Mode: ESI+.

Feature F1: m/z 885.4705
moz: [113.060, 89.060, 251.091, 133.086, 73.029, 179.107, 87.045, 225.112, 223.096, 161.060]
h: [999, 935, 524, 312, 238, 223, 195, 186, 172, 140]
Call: By mass alone: 89.060 C4H9O2+, 87.045 C4H7O2+, 73.029 C3H5O2+. Commonly read as 89.060 (polyethylene glycol unit), though other structures fit. Elutes at 10.1 min.

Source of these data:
Source: Theonella swinhoei
Instrument: Q Exactive
This injection: strain: yellow chemotype
Study: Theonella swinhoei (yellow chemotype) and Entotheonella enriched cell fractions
